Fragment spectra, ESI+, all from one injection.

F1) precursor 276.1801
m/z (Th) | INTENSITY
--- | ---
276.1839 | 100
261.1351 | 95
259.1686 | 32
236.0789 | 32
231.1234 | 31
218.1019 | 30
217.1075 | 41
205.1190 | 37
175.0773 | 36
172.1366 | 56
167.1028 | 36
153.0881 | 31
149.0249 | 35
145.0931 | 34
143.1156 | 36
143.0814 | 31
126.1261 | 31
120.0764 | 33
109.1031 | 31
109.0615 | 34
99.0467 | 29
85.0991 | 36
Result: No confident formula. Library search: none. It comes off at 2.9 min.

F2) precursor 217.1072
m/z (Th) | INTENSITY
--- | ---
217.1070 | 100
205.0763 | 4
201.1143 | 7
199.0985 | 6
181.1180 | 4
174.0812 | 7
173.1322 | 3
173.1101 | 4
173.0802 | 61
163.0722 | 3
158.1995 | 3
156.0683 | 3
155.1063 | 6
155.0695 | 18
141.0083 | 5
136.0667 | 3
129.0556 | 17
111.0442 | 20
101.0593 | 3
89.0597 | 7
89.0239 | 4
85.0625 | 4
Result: Best ion formula, uncertain: C10H17O5+. A better scan would help confirm this. (p = 0.88). It comes off at 2.9 min.
Peak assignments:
m/z 217.1070 C10H17O5+ precursor
m/z 173.0802 C8H13O4+ (C2H4O lost)
m/z 155.1063 C9H15O2+ (CH2O3 lost)
m/z 155.0695 C8H11O3+ (C2H6O2 lost)
m/z 111.0442 C6H7O2+
m/z 101.0593 C5H9O2+
m/z 89.0597 C4H9O2+
m/z 89.0239 C3H5O3+

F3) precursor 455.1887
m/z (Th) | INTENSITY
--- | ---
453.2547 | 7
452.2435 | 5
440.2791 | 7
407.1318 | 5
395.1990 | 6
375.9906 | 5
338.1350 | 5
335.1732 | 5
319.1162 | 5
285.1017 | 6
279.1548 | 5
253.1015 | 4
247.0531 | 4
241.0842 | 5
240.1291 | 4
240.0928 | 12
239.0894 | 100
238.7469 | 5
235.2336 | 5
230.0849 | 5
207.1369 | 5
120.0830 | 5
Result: Best ion formula, uncertain: C20H32NaO10+. (p = 0.54). It comes off at 2.9 min.
Peak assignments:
m/z 239.0894 C10H16NaO5+

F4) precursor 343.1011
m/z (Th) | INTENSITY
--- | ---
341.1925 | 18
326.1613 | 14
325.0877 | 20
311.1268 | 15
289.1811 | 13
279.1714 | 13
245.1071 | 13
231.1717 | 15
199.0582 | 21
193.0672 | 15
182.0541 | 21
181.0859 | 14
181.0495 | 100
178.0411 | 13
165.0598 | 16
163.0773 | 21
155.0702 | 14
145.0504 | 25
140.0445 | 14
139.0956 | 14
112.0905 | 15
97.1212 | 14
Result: Best ion formula, uncertain: C15H19O9+. A better scan would help confirm this. Some main peaks are unassigned, so the spectrum may be mixed. It comes off at 2.9 min.

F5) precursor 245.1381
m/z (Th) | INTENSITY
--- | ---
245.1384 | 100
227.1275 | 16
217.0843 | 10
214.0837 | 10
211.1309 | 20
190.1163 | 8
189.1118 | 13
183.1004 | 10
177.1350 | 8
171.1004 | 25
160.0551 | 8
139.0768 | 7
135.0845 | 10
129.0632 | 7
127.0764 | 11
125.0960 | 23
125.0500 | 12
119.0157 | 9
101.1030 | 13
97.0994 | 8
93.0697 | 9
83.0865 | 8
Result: Best ion formula, uncertain: C12H21O5+. A better scan would help confirm this. It comes off at 3.0 min.

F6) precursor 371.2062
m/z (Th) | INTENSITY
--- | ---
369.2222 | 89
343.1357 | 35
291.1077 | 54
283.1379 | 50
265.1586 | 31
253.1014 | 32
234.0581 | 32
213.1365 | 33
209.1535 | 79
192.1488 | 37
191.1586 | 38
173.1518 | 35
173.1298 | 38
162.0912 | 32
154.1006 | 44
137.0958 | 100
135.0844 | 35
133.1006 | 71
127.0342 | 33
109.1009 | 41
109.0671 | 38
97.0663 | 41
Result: Best ion formula, uncertain: C19H31O7+. Some main peaks are unassigned, so the spectrum may be mixed. It comes off at 3.0 min.

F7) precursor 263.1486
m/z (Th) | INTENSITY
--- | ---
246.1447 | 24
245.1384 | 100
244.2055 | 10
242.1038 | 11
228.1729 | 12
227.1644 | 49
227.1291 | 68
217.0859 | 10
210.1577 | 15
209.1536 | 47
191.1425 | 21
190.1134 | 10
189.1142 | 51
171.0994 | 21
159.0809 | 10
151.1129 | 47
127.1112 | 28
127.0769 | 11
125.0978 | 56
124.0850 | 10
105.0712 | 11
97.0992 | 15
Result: Composition C12H23O6+; not identified further. A better scan would help confirm this. Some main peaks are unassigned, so the spectrum may be mixed. It comes off at 3.0 min.

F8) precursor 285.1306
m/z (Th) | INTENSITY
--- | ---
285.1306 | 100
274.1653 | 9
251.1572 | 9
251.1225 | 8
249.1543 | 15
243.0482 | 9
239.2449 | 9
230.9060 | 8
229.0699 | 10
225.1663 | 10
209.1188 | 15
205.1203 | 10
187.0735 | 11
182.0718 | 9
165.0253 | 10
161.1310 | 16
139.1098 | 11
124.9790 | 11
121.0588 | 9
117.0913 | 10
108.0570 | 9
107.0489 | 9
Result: Best ion formula, uncertain: C12H22NaO6+. This ion alone may not settle the call. It comes off at 3.0 min.

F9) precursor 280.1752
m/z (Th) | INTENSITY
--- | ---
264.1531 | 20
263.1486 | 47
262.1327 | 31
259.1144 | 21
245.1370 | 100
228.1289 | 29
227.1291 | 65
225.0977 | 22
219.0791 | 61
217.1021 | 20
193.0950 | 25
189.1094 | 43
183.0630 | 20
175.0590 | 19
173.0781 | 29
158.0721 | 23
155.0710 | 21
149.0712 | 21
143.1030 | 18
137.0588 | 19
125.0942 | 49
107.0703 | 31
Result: Composition C12H26NO6+; not identified further. A better scan would help confirm this. Some main peaks are unassigned, so the spectrum may be mixed. It comes off at 3.0 min.

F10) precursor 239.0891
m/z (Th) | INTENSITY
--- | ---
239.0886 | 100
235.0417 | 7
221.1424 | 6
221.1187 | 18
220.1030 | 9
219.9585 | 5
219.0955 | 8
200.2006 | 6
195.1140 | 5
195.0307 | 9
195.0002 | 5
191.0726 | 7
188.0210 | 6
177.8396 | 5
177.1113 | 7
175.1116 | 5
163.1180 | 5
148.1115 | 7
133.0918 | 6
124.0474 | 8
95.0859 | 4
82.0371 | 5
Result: Best ion formula, uncertain: C10H16NaO5+. This ion alone may not settle the call. It comes off at 3.1 min.

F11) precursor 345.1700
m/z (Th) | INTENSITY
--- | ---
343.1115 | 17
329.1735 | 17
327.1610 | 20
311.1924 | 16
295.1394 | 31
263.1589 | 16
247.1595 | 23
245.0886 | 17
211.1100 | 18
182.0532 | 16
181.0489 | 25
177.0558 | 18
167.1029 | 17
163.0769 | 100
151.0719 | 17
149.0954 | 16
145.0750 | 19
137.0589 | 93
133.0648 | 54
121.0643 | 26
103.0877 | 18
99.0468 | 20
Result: Composition C20H25O5+; not identified further. It comes off at 3.1 min.

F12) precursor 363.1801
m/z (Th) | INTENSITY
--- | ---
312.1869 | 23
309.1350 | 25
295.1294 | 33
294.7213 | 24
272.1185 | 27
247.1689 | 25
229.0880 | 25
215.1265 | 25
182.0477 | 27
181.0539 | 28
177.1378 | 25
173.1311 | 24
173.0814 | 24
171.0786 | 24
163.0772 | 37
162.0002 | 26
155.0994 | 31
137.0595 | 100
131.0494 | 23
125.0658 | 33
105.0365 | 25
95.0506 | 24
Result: Best ion formula, uncertain: C20H27O6+. Some main peaks are unassigned, so the spectrum may be mixed. It comes off at 3.1 min.

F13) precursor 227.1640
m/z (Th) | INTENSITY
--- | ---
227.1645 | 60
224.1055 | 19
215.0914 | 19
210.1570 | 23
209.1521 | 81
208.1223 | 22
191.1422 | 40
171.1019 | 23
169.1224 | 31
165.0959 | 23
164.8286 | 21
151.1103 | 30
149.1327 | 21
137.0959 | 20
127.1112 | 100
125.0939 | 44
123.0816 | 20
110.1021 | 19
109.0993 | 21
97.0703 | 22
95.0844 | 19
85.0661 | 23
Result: Best ion formula, uncertain: C13H23O3+. It comes off at 3.1 min.

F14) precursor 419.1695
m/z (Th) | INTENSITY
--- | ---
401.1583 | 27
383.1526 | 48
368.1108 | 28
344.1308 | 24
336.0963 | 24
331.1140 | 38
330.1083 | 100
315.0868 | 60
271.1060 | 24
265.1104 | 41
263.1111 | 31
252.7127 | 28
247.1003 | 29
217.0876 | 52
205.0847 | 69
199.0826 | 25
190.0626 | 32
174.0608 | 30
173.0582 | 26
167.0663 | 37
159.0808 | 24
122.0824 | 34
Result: Best ion formula, uncertain: C22H27O8+. A better scan would help confirm this. It comes off at 3.1 min.

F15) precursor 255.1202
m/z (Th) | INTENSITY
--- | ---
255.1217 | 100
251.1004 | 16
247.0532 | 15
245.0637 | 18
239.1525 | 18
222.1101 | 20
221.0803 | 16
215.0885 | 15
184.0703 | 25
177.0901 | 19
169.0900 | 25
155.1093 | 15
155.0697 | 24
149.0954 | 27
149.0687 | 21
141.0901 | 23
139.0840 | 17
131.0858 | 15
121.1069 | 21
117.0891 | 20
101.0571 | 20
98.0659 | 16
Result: By mass alone: 131.0858 C10H11+. No confident formula. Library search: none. It comes off at 3.1 min.

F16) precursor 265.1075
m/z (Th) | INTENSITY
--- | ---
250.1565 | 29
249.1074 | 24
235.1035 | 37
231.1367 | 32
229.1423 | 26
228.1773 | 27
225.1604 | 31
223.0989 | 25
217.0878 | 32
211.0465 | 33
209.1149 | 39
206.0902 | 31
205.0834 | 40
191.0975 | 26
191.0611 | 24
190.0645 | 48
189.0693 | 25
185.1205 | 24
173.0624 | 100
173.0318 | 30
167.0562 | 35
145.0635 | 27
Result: Best ion formula, uncertain: C14H17O5+. Some main peaks are unassigned, so the spectrum may be mixed. It comes off at 3.2 min.

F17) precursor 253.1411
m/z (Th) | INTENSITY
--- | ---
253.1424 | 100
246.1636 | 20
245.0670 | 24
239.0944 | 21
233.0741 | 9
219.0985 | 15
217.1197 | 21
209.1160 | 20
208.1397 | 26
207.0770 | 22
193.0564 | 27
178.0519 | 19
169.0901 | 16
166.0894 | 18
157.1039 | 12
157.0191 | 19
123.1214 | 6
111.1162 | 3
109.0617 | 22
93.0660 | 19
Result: Mass differences fit 2 H2O to 217.1197. By mass alone: 111.1162 C8H15+. No confident formula. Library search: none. It comes off at 3.2 min.

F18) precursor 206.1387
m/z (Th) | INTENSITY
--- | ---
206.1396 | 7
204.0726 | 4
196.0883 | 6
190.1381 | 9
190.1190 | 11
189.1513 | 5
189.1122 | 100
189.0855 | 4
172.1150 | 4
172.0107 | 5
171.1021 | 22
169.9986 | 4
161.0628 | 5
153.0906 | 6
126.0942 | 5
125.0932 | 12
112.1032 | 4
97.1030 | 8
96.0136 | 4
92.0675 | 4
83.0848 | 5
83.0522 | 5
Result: Composition C9H20NO4+; not identified further. A better scan would help confirm this. (p = 0.97). It comes off at 3.2 min.
Peak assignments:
m/z 206.1396 C9H20NO4+ precursor
m/z 189.1122 C9H17O4+ (NH3 lost)
m/z 171.1021 C9H15O3+ (H2O + NH3 lost)
m/z 153.0906 C9H13O2+ (2 H2O + NH3 lost)
m/z 83.0848 C6H11+

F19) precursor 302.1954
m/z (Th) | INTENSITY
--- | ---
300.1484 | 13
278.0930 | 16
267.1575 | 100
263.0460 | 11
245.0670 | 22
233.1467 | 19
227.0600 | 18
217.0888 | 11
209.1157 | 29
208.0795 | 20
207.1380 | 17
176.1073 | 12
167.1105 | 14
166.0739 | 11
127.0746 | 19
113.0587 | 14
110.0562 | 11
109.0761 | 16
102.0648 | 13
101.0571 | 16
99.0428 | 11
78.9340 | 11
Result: Best ion formula, uncertain: C15H28NO5+. A better scan would help confirm this. Some main peaks are unassigned, so the spectrum may be mixed. It comes off at 3.2 min.

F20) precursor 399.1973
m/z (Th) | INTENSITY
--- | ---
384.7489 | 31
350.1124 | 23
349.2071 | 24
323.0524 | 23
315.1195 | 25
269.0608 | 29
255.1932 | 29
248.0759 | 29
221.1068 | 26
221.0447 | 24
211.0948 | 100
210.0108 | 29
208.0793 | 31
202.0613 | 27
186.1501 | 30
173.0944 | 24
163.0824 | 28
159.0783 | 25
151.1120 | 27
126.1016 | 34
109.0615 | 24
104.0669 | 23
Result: Best ion formula, uncertain: C18H32NaO8+. This ion alone may not settle the call. It comes off at 3.2 min.

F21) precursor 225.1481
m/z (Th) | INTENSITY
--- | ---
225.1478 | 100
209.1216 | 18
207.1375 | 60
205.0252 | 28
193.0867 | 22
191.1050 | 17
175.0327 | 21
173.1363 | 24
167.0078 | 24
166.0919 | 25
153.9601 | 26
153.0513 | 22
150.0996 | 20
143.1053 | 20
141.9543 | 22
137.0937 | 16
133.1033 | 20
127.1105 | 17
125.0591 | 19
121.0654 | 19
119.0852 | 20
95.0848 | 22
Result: Best ion formula, uncertain: C13H21O3+. Some main peaks are unassigned, so the spectrum may be mixed. It comes off at 3.3 min.

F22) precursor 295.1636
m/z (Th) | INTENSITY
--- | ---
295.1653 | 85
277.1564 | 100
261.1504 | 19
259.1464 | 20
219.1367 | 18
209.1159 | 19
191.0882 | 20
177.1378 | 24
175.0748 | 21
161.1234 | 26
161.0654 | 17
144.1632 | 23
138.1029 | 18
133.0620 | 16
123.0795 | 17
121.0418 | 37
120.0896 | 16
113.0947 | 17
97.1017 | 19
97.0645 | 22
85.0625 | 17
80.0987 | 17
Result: By mass alone: 97.1017 C7H13+. No confident formula. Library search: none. It comes off at 3.3 min.

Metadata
Source: Homo sapiens
Instrument: maXis
Method: C18 reverse phase, ESI positive, maXis
Clinical group: psoriasis
Material: skin swab
Extract: ethanol-water (1:1)
Dataset: Metabolites of psoriasis vs healthy skin Pilot study
